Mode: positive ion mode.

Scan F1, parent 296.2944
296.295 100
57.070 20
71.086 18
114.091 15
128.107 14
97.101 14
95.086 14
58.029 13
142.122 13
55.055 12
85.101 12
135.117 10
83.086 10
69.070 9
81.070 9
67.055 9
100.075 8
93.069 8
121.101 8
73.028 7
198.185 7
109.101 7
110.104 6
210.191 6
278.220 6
Tentatively the lipid FA 18:1 amide of methylamine (C19H37NO, [M+H]+). Confidence 0.54. Elutes at 8.1 min.
Peaks: 55.055 = C4H7+ | 57.070 = C4H9+ | 58.029 = C2H4NO+ | 67.055 = C5H7+ | 69.070 = C5H9+ | 71.086 = C5H11+ | 81.070 = C6H9+ | 83.086 = C6H11+ | 85.101 = C6H13+ | 93.069 = C7H9+ | 95.086 = C7H11+ | 97.101 = C7H13+ (loss of C12H25NO) | 100.075 = C5H10NO+ (loss of C14H28) | 109.101 = C8H13+ (loss of C11H25NO) | 114.091 = C6H12NO+ (loss of C13H26) | 121.101 = C9H13+ (loss of C10H25NO) | 128.107 = C7H14NO+ (loss of C12H24) | 135.117 = C10H15+ (loss of C9H23NO) | 142.122 = C8H16NO+ (loss of C11H22) | 198.185 = C12H24NO+ (loss of C7H14) | 296.295 = precursor

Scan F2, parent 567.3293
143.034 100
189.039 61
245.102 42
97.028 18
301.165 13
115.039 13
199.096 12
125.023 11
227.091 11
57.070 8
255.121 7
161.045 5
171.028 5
Fragments with one fitting formula: 143.034 C6H7O4+, 125.023 C6H5O3+, 115.039 C5H7O3+, 97.028 C5H5O2+, 57.070 C4H9+. No confident formula. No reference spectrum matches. Elutes at 8.2 min.

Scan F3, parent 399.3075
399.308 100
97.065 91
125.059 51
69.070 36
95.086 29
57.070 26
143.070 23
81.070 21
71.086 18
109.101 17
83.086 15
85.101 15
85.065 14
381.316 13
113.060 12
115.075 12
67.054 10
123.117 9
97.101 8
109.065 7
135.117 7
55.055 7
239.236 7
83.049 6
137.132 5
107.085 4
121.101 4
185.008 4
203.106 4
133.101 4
Best ion formula, uncertain: C23H43O5+. Confidence 0.74. Elutes at 8.2 min.
Peaks: 55.055 = C4H7+ | 57.070 = C4H9+ | 67.054 = C5H7+ | 69.070 = C5H9+ | 71.086 = C5H11+ | 81.070 = C6H9+ | 83.049 = C5H7O+ | 83.086 = C6H11+ | 85.065 = C5H9O+ | 85.101 = C6H13+ | 95.086 = C7H11+ | 97.065 = C6H9O+ | 97.101 = C7H13+ | 107.085 = C8H11+ | 109.065 = C7H9O+ | 109.101 = C8H13+ | 113.060 = C6H9O2+ | 115.075 = C6H11O2+ | 121.101 = C9H13+ | 123.117 = C9H15+ | 125.059 = C7H9O2+ | 133.101 = C10H13+ | 135.117 = C10H15+ | 137.132 = C10H17+ | 143.070 = C7H11O3+ | 239.236 = C16H31O+ (loss of C7H12O4) | 399.308 = precursor

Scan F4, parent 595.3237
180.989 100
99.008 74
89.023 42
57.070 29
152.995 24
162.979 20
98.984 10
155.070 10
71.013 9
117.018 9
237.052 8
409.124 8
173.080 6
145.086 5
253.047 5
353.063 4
Best ion formula, uncertain: C28H52O11P+. Confidence 0.65. Elutes at 8.2 min.
Peaks: 57.070 = C4H9+ | 71.013 = C3H3O2+ | 89.023 = C3H5O3+ | 98.984 = H4O4P+ | 99.008 = C4H3O3+ | 117.018 = C4H5O4+ | 145.086 = C7H13O3+ | 152.995 = C3H6O5P+ | 155.070 = C8H11O3+ | 162.979 = C4H4O5P+ | 173.080 = C8H13O4+ | 180.989 = C4H6O6P+ | 237.052 = C8H14O6P+ | 253.047 = C8H14O7P+ | 353.063 = C12H18O10P+ | 409.124 = C16H26O10P+ (loss of C12H26O)

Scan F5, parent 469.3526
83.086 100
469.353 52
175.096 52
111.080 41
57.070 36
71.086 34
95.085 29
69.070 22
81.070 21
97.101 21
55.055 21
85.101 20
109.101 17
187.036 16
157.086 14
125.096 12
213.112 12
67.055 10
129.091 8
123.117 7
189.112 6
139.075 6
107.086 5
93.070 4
Best ion formula, uncertain: C27H49O6+. Confidence 0.88. Elutes at 8.2 min.
Peaks: 55.055 = C4H7+ | 57.070 = C4H9+ | 67.055 = C5H7+ | 69.070 = C5H9+ | 71.086 = C5H11+ | 81.070 = C6H9+ | 83.086 = C6H11+ | 85.101 = C6H13+ | 93.070 = C7H9+ | 95.085 = C7H11+ | 97.101 = C7H13+ | 107.086 = C8H11+ | 109.101 = C8H13+ | 111.080 = C7H11O+ | 123.117 = C9H15+ | 125.096 = C8H13O+ | 129.091 = C7H13O2+ | 139.075 = C8H11O2+ | 157.086 = C8H13O3+ | 175.096 = C8H15O4+ | 189.112 = C9H17O4+ | 213.112 = C11H17O4+ | 469.353 = precursor

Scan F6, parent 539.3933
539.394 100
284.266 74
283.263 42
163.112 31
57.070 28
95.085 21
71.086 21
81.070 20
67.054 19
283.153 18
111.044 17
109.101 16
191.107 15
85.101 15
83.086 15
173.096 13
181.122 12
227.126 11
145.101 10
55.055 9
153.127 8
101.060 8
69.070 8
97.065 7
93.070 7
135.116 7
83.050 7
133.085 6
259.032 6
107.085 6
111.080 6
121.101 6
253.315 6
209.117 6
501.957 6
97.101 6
The ion is C31H55O7+. A better scan would help confirm this. Confidence 0.91. Elutes at 8.2 min.
Peaks: 55.055 = C4H7+ | 57.070 = C4H9+ | 67.054 = C5H7+ | 69.070 = C5H9+ | 71.086 = C5H11+ | 81.070 = C6H9+ | 83.050 = C5H7O+ | 83.086 = C6H11+ | 85.101 = C6H13+ | 93.070 = C7H9+ | 95.085 = C7H11+ | 97.065 = C6H9O+ | 97.101 = C7H13+ | 101.060 = C5H9O2+ | 107.085 = C8H11+ | 109.101 = C8H13+ | 111.044 = C6H7O2+ | 111.080 = C7H11O+ | 121.101 = C9H13+ | 135.116 = C10H15+ | 145.101 = C11H13+ | 153.127 = C10H17O+ | 163.112 = C11H15O+ | 173.096 = C12H13O+ | 181.122 = C11H17O2+ | 191.107 = C12H15O2+ | 209.117 = C12H17O3+ | 283.153 = C15H23O5+ | 283.263 = C18H35O2+ | 539.394 = precursor

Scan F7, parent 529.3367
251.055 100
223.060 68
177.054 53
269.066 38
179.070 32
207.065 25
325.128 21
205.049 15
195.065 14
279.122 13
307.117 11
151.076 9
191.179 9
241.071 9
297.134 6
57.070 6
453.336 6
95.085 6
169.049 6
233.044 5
Best ion formula, uncertain: C28H49O9+. Another ion of the same compound would help confirm this. Confidence 0.69. Elutes at 8.2 min.
Peaks: 57.070 = C4H9+ | 95.085 = C7H11+ | 151.076 = C9H11O2+ | 169.049 = C8H9O4+ | 177.054 = C10H9O3+ | 179.070 = C10H11O3+ | 191.179 = C14H23+ | 195.065 = C10H11O4+ | 205.049 = C11H9O4+ | 207.065 = C11H11O4+ | 223.060 = C11H11O5+ | 233.044 = C12H9O5+ | 241.071 = C11H13O6+ | 251.055 = C12H11O6+ | 269.066 = C12H13O7+ | 279.122 = C15H19O5+ | 297.134 = C15H21O6+

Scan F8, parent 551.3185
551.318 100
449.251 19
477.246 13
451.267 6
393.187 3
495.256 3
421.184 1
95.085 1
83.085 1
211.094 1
Ion C28H48NaO9+, likely [M+Na]+ of C28H48O9; structure open. Another ion of the same compound would help confirm this. Confidence 0.79. Elutes at 8.3 min.
Peaks: 83.085 = C6H11+ | 95.085 = C7H11+ | 211.094 = C9H16NaO4+ | 393.187 = C19H30NaO7+ (loss of C9H18O2) | 421.184 = C20H30NaO8+ (loss of C8H18O) | 449.251 = C23H38NaO7+ (loss of C5H10O2) | 451.267 = C23H40NaO7+ (loss of C5H8O2) | 477.246 = C24H38NaO8+ (loss of C4H10O) | 495.256 = C24H40NaO9+ (loss of C4H8) | 551.318 = precursor

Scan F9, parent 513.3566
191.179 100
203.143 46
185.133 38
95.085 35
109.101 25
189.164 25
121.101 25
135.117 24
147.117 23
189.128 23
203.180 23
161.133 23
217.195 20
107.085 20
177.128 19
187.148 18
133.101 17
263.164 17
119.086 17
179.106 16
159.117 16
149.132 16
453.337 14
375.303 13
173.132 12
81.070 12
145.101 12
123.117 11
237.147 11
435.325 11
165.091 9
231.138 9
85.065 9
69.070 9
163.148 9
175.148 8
Ion C30H50NaO5+, likely [M+Na]+ of C30H50O5; structure open. A better scan would help confirm this. Confidence 0.72. Elutes at 8.3 min.
Peaks: 69.070 = C5H9+ | 81.070 = C6H9+ | 85.065 = C5H9O+ | 95.085 = C7H11+ | 107.085 = C8H11+ | 109.101 = C8H13+ | 119.086 = C9H11+ | 121.101 = C9H13+ | 123.117 = C9H15+ | 133.101 = C10H13+ | 135.117 = C10H15+ | 145.101 = C11H13+ | 147.117 = C11H15+ | 149.132 = C11H17+ | 159.117 = C12H15+ | 161.133 = C12H17+ | 163.148 = C12H19+ | 165.091 = C10H13O2+ | 173.132 = C13H17+ | 175.148 = C13H19+ | 177.128 = C12H17O+ | 179.106 = C11H15O2+ | 185.133 = C14H17+ | 187.148 = C14H19+ | 189.128 = C13H17O+ | 189.164 = C14H21+ | 191.179 = C14H23+ | 203.143 = C14H19O+ | 203.180 = C15H23+ | 217.195 = C16H25+ | 231.138 = C15H19O2+ | 263.164 = C16H23O3+ | 435.325 = C30H43O2+ (loss of H7NaO3) | 453.337 = C30H45O3+ (loss of H5NaO2)

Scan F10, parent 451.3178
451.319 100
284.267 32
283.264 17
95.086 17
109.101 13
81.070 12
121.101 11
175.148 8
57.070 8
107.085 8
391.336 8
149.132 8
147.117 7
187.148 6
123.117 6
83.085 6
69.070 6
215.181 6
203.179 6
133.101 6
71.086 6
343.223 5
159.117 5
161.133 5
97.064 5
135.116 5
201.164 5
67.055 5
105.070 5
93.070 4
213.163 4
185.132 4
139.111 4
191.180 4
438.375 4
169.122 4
Ion C28H44NaO3+, likely [M+Na]+ of C28H44O3; structure open. Another ion of the same compound would help confirm this. Confidence 0.75. Elutes at 8.3 min.
Peaks: 57.070 = C4H9+ | 67.055 = C5H7+ | 69.070 = C5H9+ | 71.086 = C5H11+ | 81.070 = C6H9+ | 83.085 = C6H11+ | 93.070 = C7H9+ | 95.086 = C7H11+ | 97.064 = C6H9O+ | 105.070 = C8H9+ | 107.085 = C8H11+ | 109.101 = C8H13+ | 121.101 = C9H13+ | 123.117 = C9H15+ | 133.101 = C10H13+ | 135.116 = C10H15+ | 139.111 = C9H15O+ | 147.117 = C11H15+ | 149.132 = C11H17+ | 159.117 = C12H15+ | 161.133 = C12H17+ | 169.122 = C10H17O2+ | 175.148 = C13H19+ | 185.132 = C14H17+ | 187.148 = C14H19+ | 201.164 = C15H21+ | 203.179 = C15H23+ | 213.163 = C16H21+ | 283.264 = C18H35O2+ (loss of C10H9NaO) | 451.319 = precursor

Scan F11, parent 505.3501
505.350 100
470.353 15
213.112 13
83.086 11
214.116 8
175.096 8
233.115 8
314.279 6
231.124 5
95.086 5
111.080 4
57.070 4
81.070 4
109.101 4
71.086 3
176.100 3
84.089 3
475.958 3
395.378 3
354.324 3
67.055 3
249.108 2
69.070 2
Best ion formula, uncertain: C28H50NaO6+. A better scan would help confirm this. Confidence 0.74. Elutes at 8.3 min.
Peaks: 57.070 = C4H9+ | 67.055 = C5H7+ | 69.070 = C5H9+ | 71.086 = C5H11+ | 81.070 = C6H9+ | 83.086 = C6H11+ | 95.086 = C7H11+ | 109.101 = C8H13+ | 111.080 = C7H11O+ | 175.096 = C8H15O4+ | 213.112 = C11H17O4+ | 233.115 = C12H18NaO3+ | 505.350 = precursor

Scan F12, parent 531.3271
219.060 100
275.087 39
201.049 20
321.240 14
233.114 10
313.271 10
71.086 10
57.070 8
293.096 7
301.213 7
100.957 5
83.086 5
Fragments with one fitting formula: 71.086 C5H11+, 57.070 C4H9+. No confident formula. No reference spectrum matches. Elutes at 8.3 min.

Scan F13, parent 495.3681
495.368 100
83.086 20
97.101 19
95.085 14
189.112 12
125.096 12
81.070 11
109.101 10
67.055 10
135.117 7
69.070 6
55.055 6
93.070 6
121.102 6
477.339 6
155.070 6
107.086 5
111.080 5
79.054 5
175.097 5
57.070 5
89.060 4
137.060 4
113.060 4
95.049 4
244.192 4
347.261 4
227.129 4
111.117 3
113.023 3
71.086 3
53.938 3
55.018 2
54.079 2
Formula candidates: C29H51O6+ (score 0.90, explains 84%). Top candidate: [M+H]+ of C29H50O6. If C29H51O6+: peaks explained: 189.112 C9H17O4+, 175.097 C8H15O4+, 155.070 C8H11O3+, 137.060 C8H9O2+, 135.117 C10H15+, 125.096 C8H13O+, 121.102 C9H13+, 113.060 C6H9O2+, 113.023 C5H5O3+, 111.117 C8H15+, 111.080 C7H11O+, 109.101 C8H13+, 107.086 C8H11+, 97.101 C7H13+, 95.085 C7H11+, 95.049 C6H7O+, 93.070 C7H9+, 83.086 C6H11+, 81.070 C6H9+, 79.054 C6H7+, 71.086 C5H11+, 69.070 C5H9+, 67.055 C5H7+, 57.070 C4H9+, 55.055 C4H7+, 55.018 C3H3O+. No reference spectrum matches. Elutes at 8.3 min.

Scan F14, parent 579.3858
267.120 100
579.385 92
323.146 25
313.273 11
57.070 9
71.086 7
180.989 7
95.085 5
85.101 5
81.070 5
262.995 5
Best ion formula, uncertain: C31H56NaO8+. Elutes at 8.4 min.
Peaks: 57.070 = C4H9+ | 71.086 = C5H11+ | 81.070 = C6H9+ | 85.101 = C6H13+ | 95.085 = C7H11+ | 267.120 = C12H20NaO5+ | 313.273 = C19H37O3+ | 323.146 = C15H24NaO6+ | 579.385 = precursor

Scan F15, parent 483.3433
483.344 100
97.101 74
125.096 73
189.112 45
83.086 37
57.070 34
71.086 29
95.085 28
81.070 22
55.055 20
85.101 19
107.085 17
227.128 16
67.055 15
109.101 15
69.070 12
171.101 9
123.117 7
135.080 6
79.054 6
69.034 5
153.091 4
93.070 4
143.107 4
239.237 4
Best ion formula, uncertain: C29H48NaO4+. Another ion of the same compound would help confirm this. Confidence 0.60. Elutes at 8.4 min.
Peaks: 55.055 = C4H7+ | 57.070 = C4H9+ | 67.055 = C5H7+ | 69.034 = C4H5O+ | 69.070 = C5H9+ | 71.086 = C5H11+ | 79.054 = C6H7+ | 81.070 = C6H9+ | 83.086 = C6H11+ | 85.101 = C6H13+ | 93.070 = C7H9+ | 95.085 = C7H11+ | 97.101 = C7H13+ | 107.085 = C8H11+ | 109.101 = C8H13+ | 123.117 = C9H15+ | 125.096 = C8H13O+ | 135.080 = C9H11O+ | 143.107 = C8H15O2+ | 153.091 = C9H13O2+ | 171.101 = C9H15O3+ | 189.112 = C9H17O4+ | 227.128 = C12H19O4+ | 239.237 = C16H31O+ | 483.344 = precursor

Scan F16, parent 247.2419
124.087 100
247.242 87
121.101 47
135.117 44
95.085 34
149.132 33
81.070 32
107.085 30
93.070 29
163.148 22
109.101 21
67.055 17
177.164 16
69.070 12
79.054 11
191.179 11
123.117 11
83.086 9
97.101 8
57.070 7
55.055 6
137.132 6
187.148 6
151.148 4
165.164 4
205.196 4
The ion is C18H31+. Confidence 1.00. Elutes at 8.4 min.
Peaks: 55.055 = C4H7+ (loss of C14H24) | 57.070 = C4H9+ (loss of C14H22) | 67.055 = C5H7+ (loss of C13H24) | 69.070 = C5H9+ (loss of C13H22) | 79.054 = C6H7+ (loss of C12H24) | 81.070 = C6H9+ (loss of C12H22) | 83.086 = C6H11+ (loss of C12H20) | 93.070 = C7H9+ (loss of C11H22) | 95.085 = C7H11+ (loss of C11H20) | 97.101 = C7H13+ (loss of C11H18) | 107.085 = C8H11+ (loss of C10H20) | 109.101 = C8H13+ (loss of C10H18) | 121.101 = C9H13+ (loss of C9H18) | 123.117 = C9H15+ (loss of C9H16) | 135.117 = C10H15+ (loss of C8H16) | 137.132 = C10H17+ (loss of C8H14) | 149.132 = C11H17+ (loss of C7H14) | 151.148 = C11H19+ (loss of C7H12) | 163.148 = C12H19+ (loss of C6H12) | 165.164 = C12H21+ (loss of C6H10) | 177.164 = C13H21+ (loss of C5H10) | 191.179 = C14H23+ (loss of C4H8) | 205.196 = C15H25+ (loss of C3H6) | 247.242 = precursor
Candidates, with the chance of each: octadeca-7,9,12-trien-6-ol, CCCCCC=CCC=CC=CC(O)CCCCC as [M+H-H2O]+ (16%) | octadeca-9,12,15-trien-8-ol, CCC=CCC=CCC=CC(O)CCCCCCC as [M+H-H2O]+ (8%) | octadeca-3,6,9,12-tetraene, CCC=CCC=CCC=CCC=CCCCCC as [M+H]+ (6%) | none of these (70%)

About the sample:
Source given for the study: environmental samples
Acquired on: Q Exactive
Study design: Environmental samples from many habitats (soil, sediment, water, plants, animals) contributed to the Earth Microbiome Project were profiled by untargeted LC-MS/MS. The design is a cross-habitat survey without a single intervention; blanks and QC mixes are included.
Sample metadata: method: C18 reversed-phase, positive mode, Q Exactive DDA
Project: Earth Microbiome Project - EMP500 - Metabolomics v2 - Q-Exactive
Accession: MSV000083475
